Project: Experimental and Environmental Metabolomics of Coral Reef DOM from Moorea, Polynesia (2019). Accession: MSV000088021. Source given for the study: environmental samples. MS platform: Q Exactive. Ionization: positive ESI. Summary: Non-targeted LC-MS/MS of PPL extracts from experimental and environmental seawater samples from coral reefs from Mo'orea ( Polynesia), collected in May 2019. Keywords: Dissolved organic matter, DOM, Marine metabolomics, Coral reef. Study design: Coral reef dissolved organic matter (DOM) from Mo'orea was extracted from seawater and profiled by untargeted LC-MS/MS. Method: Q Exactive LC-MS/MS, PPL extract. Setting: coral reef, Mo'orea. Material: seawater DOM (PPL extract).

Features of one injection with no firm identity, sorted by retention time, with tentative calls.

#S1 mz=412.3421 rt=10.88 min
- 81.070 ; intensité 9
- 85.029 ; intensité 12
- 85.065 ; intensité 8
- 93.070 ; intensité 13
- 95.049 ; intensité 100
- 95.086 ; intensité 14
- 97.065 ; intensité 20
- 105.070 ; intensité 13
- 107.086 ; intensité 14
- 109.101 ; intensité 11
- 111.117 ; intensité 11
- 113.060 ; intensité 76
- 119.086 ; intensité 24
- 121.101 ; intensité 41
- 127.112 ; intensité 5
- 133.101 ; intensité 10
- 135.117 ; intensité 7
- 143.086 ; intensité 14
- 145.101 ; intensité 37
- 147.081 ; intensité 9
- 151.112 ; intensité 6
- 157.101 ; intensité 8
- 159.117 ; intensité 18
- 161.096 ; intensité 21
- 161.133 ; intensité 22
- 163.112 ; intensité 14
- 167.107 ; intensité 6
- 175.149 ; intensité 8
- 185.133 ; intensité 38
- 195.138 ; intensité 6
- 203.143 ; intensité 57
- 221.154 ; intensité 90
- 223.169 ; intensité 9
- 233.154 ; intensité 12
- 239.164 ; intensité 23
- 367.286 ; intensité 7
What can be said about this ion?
Ion C24H46NO4+, likely [M+NH4]+ of C24H42O4; structure open. Estimated probability 0.86.
Assigned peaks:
- m/z 81.070 C6H9+
- m/z 85.029 C4H5O2+
- m/z 85.065 C5H9O+
- m/z 93.070 C7H9+
- m/z 95.049 C6H7O+
- m/z 95.086 C7H11+
- m/z 97.065 C6H9O+
- m/z 105.070 C8H9+
- m/z 107.086 C8H11+
- m/z 109.101 C8H13+
- m/z 111.117 C8H15+
- m/z 113.060 C6H9O2+
- m/z 119.086 C9H11+
- m/z 121.101 C9H13+
- m/z 127.112 C8H15O+
- m/z 133.101 C10H13+
- m/z 135.117 C10H15+
- m/z 143.086 C11H11+
- m/z 145.101 C11H13+
- m/z 147.081 C10H11O+
- m/z 151.112 C10H15O+
- m/z 157.101 C12H13+
- m/z 159.117 C12H15+
- m/z 161.096 C11H13O+
- m/z 161.133 C12H17+
- m/z 163.112 C11H15O+
- m/z 167.107 C10H15O2+
- m/z 175.149 C13H19+
- m/z 185.133 C14H17+
- m/z 195.138 C12H19O2+
- m/z 203.143 C14H19O+
- m/z 221.154 C14H21O2+ (loss of C10H25NO2)
- m/z 223.169 C14H23O2+ (loss of C10H23NO2)
- m/z 239.164 C14H23O3+ (loss of C10H23NO)

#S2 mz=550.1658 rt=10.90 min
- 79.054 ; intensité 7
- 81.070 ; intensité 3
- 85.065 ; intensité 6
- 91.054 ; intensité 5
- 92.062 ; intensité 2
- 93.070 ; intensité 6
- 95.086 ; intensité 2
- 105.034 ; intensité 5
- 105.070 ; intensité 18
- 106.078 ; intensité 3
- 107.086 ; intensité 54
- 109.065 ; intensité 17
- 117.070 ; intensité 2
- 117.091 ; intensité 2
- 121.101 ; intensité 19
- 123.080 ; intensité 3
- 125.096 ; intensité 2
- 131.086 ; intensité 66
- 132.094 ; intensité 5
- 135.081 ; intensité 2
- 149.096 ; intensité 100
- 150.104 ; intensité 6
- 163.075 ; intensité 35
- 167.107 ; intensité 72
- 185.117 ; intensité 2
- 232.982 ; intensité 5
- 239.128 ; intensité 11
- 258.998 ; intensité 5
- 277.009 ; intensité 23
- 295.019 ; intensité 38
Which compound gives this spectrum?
Fragments with one fitting formula: 167.107 C10H15O2+, 149.096 C10H13O+, 131.086 C10H11+, 121.101 C9H13+, 109.065 C7H9O+, 107.086 C8H11+, 105.070 C8H9+, 93.070 C7H9+, 91.054 C7H7+, 85.065 C5H9O+, 79.054 C6H7+. Formula candidates: C20H34NNaO13P+ (score 0.20, explains 100%). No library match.

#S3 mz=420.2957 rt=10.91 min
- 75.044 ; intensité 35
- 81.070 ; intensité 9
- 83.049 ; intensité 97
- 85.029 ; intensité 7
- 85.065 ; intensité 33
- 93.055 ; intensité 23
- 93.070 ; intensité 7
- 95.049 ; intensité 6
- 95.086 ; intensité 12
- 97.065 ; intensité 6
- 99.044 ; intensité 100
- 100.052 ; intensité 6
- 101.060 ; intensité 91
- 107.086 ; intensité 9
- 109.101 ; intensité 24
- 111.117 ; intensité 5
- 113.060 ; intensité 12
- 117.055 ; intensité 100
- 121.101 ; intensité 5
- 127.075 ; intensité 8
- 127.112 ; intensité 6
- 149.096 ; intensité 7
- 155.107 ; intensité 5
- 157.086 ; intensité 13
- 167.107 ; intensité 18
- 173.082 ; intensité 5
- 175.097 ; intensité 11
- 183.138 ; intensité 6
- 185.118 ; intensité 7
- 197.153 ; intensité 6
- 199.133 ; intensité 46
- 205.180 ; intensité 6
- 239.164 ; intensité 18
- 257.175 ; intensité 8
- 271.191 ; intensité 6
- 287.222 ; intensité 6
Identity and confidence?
Tentative composition C21H42NO7+. Another ion of the same compound would help confirm this. Estimated probability 0.85.
Assigned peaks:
- m/z 75.044 C3H7O2+
- m/z 81.070 C6H9+
- m/z 83.049 C5H7O+
- m/z 85.029 C4H5O2+
- m/z 85.065 C5H9O+
- m/z 93.055 C3H9O3+
- m/z 93.070 C7H9+
- m/z 95.049 C6H7O+
- m/z 95.086 C7H11+
- m/z 97.065 C6H9O+
- m/z 99.044 C5H7O2+
- m/z 101.060 C5H9O2+
- m/z 107.086 C8H11+
- m/z 109.101 C8H13+
- m/z 111.117 C8H15+
- m/z 113.060 C6H9O2+
- m/z 117.055 C5H9O3+
- m/z 121.101 C9H13+
- m/z 127.075 C7H11O2+
- m/z 127.112 C8H15O+
- m/z 149.096 C10H13O+
- m/z 155.107 C9H15O2+
- m/z 157.086 C8H13O3+
- m/z 167.107 C10H15O2+
- m/z 173.082 C8H13O4+
- m/z 175.097 C8H15O4+
- m/z 183.138 C11H19O2+
- m/z 185.118 C10H17O3+
- m/z 197.153 C12H21O2+
- m/z 199.133 C11H19O3+
- m/z 205.180 C11H25O3+
- m/z 257.175 C14H25O4+ (loss of C7H17NO3)
- m/z 271.191 C15H27O4+ (loss of C6H15NO3)
- m/z 287.222 C16H31O4+ (loss of C5H11NO3)

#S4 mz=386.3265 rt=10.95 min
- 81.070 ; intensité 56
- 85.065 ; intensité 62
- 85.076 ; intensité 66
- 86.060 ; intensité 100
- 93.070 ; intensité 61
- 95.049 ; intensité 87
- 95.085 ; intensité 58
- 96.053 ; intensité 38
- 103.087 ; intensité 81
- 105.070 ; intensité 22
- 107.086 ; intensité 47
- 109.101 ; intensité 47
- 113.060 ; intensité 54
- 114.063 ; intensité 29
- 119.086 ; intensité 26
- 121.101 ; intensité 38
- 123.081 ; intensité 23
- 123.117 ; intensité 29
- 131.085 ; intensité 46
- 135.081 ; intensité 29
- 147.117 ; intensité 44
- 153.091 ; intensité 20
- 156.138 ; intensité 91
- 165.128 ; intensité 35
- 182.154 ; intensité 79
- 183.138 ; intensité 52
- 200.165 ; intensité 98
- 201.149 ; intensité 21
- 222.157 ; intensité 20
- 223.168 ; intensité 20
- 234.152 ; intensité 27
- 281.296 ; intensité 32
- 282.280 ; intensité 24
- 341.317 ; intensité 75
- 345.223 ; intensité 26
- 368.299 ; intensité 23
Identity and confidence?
Tentative composition C22H44NO4+. Estimated probability 0.52.
Assigned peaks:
- m/z 81.070 C6H9+
- m/z 85.065 C5H9O+
- m/z 86.060 C4H8NO+
- m/z 93.070 C7H9+
- m/z 95.049 C6H7O+
- m/z 95.085 C7H11+
- m/z 105.070 C8H9+
- m/z 107.086 C8H11+
- m/z 109.101 C8H13+
- m/z 113.060 C6H9O2+
- m/z 119.086 C9H11+
- m/z 121.101 C9H13+
- m/z 123.081 C8H11O+
- m/z 123.117 C9H15+
- m/z 131.085 C10H11+
- m/z 135.081 C9H11O+
- m/z 147.117 C11H15+
- m/z 153.091 C9H13O2+
- m/z 156.138 C9H18NO+
- m/z 165.128 C11H17O+
- m/z 182.154 C11H20NO+
- m/z 183.138 C11H19O2+
- m/z 200.165 C11H22NO2+ (loss of C11H22O2)
- m/z 201.149 C11H21O3+ (loss of C11H23NO)
- m/z 282.280 C18H36NO+ (loss of C4H8O3)

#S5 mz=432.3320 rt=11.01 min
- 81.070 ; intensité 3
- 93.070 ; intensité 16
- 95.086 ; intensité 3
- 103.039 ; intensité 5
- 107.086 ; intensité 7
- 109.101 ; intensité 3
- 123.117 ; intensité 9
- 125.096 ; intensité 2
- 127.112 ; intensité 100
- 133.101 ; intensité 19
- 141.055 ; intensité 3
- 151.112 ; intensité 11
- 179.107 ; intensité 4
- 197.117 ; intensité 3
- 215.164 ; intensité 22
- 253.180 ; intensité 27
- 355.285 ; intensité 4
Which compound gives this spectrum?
Tentative composition C23H46NO6+.
Assigned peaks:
- m/z 93.070 C7H9+
- m/z 103.039 C4H7O3+
- m/z 107.086 C8H11+
- m/z 123.117 C9H15+
- m/z 127.112 C8H15O+
- m/z 133.101 C10H13+
- m/z 151.112 C10H15O+
- m/z 215.164 C12H23O3+

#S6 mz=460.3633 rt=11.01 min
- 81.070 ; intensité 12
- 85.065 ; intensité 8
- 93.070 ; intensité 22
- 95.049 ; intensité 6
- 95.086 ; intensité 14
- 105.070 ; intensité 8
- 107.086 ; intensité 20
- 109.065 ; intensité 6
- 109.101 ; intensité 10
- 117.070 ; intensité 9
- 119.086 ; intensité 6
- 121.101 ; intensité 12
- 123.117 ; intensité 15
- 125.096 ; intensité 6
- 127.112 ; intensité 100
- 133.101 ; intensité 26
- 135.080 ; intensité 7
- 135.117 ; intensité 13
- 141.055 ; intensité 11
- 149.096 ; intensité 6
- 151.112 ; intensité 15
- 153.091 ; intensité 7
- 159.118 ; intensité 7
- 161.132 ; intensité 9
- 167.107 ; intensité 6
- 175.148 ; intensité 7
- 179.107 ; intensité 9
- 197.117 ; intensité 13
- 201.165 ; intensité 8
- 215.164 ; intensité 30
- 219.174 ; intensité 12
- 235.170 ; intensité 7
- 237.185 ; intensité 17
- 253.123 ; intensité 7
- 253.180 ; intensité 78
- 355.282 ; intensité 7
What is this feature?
Ion C25H50NO6+, likely [M+NH4]+ of C25H46O6; structure open. Estimated probability 0.82.
Assigned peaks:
- m/z 81.070 C6H9+
- m/z 85.065 C5H9O+
- m/z 93.070 C7H9+
- m/z 95.049 C6H7O+
- m/z 95.086 C7H11+
- m/z 105.070 C8H9+
- m/z 107.086 C8H11+
- m/z 109.065 C7H9O+
- m/z 109.101 C8H13+
- m/z 117.070 C9H9+
- m/z 119.086 C9H11+
- m/z 121.101 C9H13+
- m/z 123.117 C9H15+
- m/z 125.096 C8H13O+
- m/z 127.112 C8H15O+
- m/z 133.101 C10H13+
- m/z 135.080 C9H11O+
- m/z 135.117 C10H15+
- m/z 141.055 C7H9O3+
- m/z 149.096 C10H13O+
- m/z 151.112 C10H15O+
- m/z 153.091 C9H13O2+
- m/z 159.118 C12H15+
- m/z 161.132 C12H17+
- m/z 167.107 C10H15O2+
- m/z 175.148 C13H19+
- m/z 179.107 C11H15O2+
- m/z 197.117 C11H17O3+
- m/z 201.165 C15H21+
- m/z 215.164 C12H23O3+
- m/z 219.174 C15H23O+
- m/z 235.170 C15H23O2+
- m/z 237.185 C15H25O2+
- m/z 253.180 C15H25O3+

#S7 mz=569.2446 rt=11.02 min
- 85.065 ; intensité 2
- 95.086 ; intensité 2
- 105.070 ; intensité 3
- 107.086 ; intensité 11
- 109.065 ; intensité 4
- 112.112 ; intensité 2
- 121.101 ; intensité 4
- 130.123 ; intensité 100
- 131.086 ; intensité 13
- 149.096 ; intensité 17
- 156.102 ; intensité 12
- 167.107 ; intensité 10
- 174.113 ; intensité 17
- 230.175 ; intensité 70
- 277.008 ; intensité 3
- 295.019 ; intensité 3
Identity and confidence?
Fragments with one fitting formula: 174.113 C8H16NO3+, 167.107 C10H15O2+, 156.102 C8H14NO2+, 149.096 C10H13O+, 131.086 C10H11+, 130.123 C7H16NO+, 107.086 C8H11+. Formula: undetermined. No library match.

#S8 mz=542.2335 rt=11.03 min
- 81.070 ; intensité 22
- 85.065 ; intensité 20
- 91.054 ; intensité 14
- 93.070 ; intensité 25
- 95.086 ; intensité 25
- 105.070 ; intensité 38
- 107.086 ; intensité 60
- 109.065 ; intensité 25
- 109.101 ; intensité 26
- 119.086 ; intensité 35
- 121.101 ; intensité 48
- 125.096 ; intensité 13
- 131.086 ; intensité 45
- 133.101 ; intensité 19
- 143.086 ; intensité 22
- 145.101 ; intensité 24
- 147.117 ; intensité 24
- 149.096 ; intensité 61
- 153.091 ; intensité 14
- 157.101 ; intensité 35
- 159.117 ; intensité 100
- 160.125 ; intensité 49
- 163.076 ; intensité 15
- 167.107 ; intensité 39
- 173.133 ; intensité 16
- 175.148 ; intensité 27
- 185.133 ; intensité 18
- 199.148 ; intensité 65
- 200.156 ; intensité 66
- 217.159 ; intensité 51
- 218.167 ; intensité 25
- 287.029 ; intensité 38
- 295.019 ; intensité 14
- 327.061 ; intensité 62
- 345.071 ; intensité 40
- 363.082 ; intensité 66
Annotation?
Fragments with one fitting formula: 173.133 C13H17+, 167.107 C10H15O2+, 159.117 C12H15+, 157.101 C12H13+, 149.096 C10H13O+, 147.117 C11H15+, 145.101 C11H13+, 143.086 C11H11+, 133.101 C10H13+, 131.086 C10H11+, 125.096 C8H13O+, 121.101 C9H13+, 119.086 C9H11+, 109.101 C8H13+, 109.065 C7H9O+, 107.086 C8H11+, 105.070 C8H9+, 95.086 C7H11+, 93.070 C7H9+, 91.054 C7H7+, 85.065 C5H9O+, 81.070 C6H9+. Formula: undetermined. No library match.

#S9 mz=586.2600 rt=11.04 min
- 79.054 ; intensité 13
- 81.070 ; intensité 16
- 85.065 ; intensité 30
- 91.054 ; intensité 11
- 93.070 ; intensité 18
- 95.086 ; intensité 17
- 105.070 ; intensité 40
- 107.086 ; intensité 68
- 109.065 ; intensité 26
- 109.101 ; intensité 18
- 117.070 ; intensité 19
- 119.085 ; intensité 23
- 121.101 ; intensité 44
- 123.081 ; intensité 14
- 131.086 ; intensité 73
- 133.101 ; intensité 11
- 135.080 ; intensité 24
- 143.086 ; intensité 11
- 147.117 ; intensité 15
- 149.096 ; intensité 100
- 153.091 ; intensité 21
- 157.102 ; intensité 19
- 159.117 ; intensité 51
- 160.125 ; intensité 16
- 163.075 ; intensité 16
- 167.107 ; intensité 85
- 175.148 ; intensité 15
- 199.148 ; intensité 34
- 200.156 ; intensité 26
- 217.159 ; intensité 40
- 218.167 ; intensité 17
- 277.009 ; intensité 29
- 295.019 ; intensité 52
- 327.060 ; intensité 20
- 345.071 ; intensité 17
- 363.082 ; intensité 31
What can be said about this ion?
Fragments with one fitting formula: 167.107 C10H15O2+, 159.117 C12H15+, 157.102 C12H13+, 153.091 C9H13O2+, 149.096 C10H13O+, 147.117 C11H15+, 143.086 C11H11+, 135.080 C9H11O+, 133.101 C10H13+, 131.086 C10H11+, 123.081 C8H11O+, 121.101 C9H13+, 119.085 C9H11+, 117.070 C9H9+, 109.101 C8H13+, 109.065 C7H9O+, 107.086 C8H11+, 105.070 C8H9+, 95.086 C7H11+, 93.070 C7H9+, 91.054 C7H7+, 85.065 C5H9O+, 81.070 C6H9+, 79.054 C6H7+. Formula: undetermined. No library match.

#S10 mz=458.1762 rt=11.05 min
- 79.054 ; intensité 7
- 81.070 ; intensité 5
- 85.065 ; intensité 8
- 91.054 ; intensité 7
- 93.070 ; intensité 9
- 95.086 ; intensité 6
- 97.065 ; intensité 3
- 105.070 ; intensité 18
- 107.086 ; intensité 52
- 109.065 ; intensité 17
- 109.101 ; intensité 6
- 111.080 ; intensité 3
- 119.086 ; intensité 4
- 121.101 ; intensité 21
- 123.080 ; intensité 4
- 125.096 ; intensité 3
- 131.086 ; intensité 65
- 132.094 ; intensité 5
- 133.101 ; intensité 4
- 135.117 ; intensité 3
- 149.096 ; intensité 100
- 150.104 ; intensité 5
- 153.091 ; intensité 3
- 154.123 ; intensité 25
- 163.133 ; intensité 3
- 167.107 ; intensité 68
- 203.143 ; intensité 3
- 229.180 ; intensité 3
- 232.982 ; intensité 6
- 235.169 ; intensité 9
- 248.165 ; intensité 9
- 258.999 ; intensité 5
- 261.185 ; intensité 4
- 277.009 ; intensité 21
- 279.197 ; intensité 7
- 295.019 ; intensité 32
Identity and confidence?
Fragments with one fitting formula: 167.107 C10H15O2+, 154.123 C9H16NO+, 149.096 C10H13O+, 131.086 C10H11+, 121.101 C9H13+, 109.101 C8H13+, 109.065 C7H9O+, 107.086 C8H11+, 105.070 C8H9+, 95.086 C7H11+, 93.070 C7H9+, 91.054 C7H7+, 85.065 C5H9O+, 81.070 C6H9+, 79.054 C6H7+. Formula candidates: C28H25FNO4+ (score 0.15, explains 83%). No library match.

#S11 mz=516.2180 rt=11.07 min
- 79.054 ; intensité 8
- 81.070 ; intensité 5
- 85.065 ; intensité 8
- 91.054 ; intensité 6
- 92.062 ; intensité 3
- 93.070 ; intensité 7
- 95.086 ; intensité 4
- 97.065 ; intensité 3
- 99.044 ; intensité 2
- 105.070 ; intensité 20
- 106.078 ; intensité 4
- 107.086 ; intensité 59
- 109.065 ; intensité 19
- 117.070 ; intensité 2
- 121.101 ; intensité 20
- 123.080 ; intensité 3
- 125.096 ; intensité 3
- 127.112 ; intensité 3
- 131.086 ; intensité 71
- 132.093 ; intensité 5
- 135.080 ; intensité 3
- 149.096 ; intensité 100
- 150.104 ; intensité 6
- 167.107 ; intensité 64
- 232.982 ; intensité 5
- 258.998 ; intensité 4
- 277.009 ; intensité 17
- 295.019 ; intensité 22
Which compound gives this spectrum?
Fragments with one fitting formula: 167.107 C10H15O2+, 149.096 C10H13O+, 131.086 C10H11+, 121.101 C9H13+, 109.065 C7H9O+, 107.086 C8H11+, 105.070 C8H9+, 93.070 C7H9+, 91.054 C7H7+, 85.065 C5H9O+, 79.054 C6H7+. Formula candidates: C18H40NNaO12P+ (score 0.12, explains 94%); C24H39NO7PS+ (score 0.11, explains 94%). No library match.

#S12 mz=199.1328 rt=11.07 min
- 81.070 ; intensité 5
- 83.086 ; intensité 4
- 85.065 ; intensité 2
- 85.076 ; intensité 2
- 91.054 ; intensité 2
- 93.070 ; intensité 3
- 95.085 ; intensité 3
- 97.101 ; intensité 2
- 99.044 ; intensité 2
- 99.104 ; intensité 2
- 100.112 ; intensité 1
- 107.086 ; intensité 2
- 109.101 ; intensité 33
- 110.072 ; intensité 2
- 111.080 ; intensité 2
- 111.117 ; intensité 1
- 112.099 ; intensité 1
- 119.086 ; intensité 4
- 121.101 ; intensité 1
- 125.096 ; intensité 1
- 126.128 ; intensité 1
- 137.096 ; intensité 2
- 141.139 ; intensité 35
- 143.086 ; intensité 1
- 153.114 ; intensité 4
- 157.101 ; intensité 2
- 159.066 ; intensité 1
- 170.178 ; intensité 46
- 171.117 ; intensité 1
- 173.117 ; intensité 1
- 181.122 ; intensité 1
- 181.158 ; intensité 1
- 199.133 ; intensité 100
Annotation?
Tentative composition C11H19O3+.

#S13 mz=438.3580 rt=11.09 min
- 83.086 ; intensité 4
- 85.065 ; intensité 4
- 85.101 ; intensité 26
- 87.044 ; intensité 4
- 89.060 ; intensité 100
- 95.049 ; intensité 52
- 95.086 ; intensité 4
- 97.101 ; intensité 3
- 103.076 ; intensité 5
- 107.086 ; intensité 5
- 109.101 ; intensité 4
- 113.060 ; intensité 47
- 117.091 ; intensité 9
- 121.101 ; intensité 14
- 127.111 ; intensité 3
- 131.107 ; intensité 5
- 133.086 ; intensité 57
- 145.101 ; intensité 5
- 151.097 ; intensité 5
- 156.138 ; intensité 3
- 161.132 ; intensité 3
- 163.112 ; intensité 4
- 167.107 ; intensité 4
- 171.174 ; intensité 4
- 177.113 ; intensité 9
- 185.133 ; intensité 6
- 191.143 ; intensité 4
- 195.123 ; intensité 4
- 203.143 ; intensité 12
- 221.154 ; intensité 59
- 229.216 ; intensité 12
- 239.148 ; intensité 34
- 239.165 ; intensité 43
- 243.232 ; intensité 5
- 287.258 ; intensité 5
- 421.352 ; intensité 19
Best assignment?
Tentative composition C26H48NO4+. Estimated probability 0.67.
Assigned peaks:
- m/z 85.101 C6H13+
- m/z 95.049 C6H7O+
- m/z 103.076 C5H11O2+
- m/z 107.086 C8H11+
- m/z 113.060 C6H9O2+
- m/z 117.091 C6H13O2+
- m/z 121.101 C9H13+
- m/z 131.107 C7H15O2+
- m/z 145.101 C11H13+
- m/z 151.097 C6H15O4+
- m/z 185.133 C14H17+
- m/z 191.143 C13H19O+
- m/z 203.143 C14H19O+
- m/z 221.154 C14H21O2+
- m/z 229.216 C14H29O2+
- m/z 239.165 C14H23O3+ (loss of C12H25NO)
- m/z 243.232 C15H31O2+ (loss of C11H17NO2)
- m/z 287.258 C17H35O3+ (loss of C9H13NO)

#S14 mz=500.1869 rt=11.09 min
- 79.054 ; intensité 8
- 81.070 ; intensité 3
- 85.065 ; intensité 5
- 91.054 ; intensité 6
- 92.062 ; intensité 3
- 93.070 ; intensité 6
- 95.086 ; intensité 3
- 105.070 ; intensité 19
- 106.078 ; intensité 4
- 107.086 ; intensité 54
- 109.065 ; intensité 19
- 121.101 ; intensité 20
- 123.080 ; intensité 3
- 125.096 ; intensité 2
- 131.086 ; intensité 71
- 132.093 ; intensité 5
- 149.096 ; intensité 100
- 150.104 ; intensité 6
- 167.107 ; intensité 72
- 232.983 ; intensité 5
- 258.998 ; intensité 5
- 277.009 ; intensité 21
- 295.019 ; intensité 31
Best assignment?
Fragments with one fitting formula: 167.107 C10H15O2+, 149.096 C10H13O+, 131.086 C10H11+, 121.101 C9H13+, 109.065 C7H9O+, 107.086 C8H11+, 105.070 C8H9+, 93.070 C7H9+, 91.054 C7H7+, 85.065 C5H9O+, 79.054 C6H7+. Formula candidates: C17H36NNaO12P+ (score 0.19, explains 94%); C21H30N3O11+ (score 0.12, explains 92%). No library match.

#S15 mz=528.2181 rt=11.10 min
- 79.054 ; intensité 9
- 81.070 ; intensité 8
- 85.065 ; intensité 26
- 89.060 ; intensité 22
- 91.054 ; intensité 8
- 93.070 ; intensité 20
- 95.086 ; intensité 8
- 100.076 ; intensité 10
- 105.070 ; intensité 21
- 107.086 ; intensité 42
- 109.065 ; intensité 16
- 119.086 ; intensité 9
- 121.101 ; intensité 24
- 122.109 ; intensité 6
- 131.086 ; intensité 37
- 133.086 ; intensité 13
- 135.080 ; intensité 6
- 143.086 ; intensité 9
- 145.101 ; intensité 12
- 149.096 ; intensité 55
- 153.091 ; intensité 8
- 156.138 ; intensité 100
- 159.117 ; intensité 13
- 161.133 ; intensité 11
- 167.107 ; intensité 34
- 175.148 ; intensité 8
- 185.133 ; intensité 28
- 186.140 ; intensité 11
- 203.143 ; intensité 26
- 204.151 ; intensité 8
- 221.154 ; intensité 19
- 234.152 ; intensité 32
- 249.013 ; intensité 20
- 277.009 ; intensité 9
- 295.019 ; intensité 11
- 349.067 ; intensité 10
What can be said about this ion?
Fragments with one fitting formula: 167.107 C10H15O2+, 161.133 C12H17+, 159.117 C12H15+, 156.138 C9H18NO+, 153.091 C9H13O2+, 149.096 C10H13O+, 145.101 C11H13+, 143.086 C11H11+, 135.080 C9H11O+, 133.086 C6H13O3+, 131.086 C10H11+, 121.101 C9H13+, 119.086 C9H11+, 109.065 C7H9O+, 107.086 C8H11+, 105.070 C8H9+, 100.076 C5H10NO+, 95.086 C7H11+, 93.070 C7H9+, 91.054 C7H7+, 89.060 C4H9O2+, 85.065 C5H9O+, 81.070 C6H9+, 79.054 C6H7+. Commonly read as 89.060 (polyethylene glycol unit), though other structures fit. Formula candidates: C25H39NO7PS+ (score 0.13, explains 100%). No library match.

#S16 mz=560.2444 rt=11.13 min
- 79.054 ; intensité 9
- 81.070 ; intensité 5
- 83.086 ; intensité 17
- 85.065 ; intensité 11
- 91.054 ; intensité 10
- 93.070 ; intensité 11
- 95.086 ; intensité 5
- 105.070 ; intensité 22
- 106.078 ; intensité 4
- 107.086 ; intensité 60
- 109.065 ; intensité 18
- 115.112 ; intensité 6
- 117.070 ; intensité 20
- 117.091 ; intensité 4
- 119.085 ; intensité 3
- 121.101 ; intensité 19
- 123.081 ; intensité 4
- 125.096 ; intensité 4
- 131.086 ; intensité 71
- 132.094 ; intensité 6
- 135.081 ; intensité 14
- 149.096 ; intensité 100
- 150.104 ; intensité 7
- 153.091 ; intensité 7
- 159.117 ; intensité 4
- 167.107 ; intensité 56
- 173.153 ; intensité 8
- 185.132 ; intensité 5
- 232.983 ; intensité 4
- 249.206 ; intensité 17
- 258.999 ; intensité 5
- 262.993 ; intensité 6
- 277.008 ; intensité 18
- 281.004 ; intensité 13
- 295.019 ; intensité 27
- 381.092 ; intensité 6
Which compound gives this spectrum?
Fragments with one fitting formula: 173.153 C10H21O2+, 167.107 C10H15O2+, 153.091 C9H13O2+, 149.096 C10H13O+, 135.081 C9H11O+, 131.086 C10H11+, 121.101 C9H13+, 117.070 C9H9+, 115.112 C7H15O+, 109.065 C7H9O+, 107.086 C8H11+, 105.070 C8H9+, 93.070 C7H9+, 91.054 C7H7+, 85.065 C5H9O+, 83.086 C6H11+, 81.070 C6H9+, 79.054 C6H7+. Formula candidates: C24H38N3O12+ (score 0.14, explains 96%). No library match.
